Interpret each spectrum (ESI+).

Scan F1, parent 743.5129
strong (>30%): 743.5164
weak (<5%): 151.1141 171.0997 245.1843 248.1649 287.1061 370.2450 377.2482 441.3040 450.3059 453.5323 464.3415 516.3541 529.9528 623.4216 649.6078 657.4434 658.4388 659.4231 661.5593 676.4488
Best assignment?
Tentative composition C40H72NO11+. The selected precursor is its M+1 isotope peak. Estimated probability 0.57. RT = 3.2 min

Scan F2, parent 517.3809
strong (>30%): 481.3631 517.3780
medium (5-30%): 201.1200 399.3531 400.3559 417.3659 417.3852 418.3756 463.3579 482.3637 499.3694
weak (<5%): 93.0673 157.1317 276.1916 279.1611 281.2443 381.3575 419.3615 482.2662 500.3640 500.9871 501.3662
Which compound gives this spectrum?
Neutral losses: H2O to 499.3694, 2 H2O to 481.3631. RT = 2.0 min

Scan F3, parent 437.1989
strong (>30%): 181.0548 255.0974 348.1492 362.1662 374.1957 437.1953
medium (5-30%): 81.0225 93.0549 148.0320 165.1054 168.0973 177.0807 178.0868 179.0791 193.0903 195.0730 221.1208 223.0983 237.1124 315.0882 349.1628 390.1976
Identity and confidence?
Tentative composition C19H33O11+. This ion alone may not settle the call. Some main peaks are unassigned, so the spectrum may be mixed. RT = 1.4 min

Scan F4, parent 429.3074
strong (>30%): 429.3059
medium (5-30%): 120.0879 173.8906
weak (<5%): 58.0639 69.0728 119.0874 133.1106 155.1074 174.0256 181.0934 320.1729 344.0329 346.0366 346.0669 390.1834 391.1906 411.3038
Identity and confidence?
Fragments with one fitting formula: 155.1074 C9H15O2+, 58.0639 C3H8N+. RT = 2.2 min

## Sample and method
Sample origin: Antarctic bacteria
Instrument: Agilent QTOF
Data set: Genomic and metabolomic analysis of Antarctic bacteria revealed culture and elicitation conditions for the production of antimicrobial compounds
Keywords: Metabolome, Antarctic, Bacteria
MassIVE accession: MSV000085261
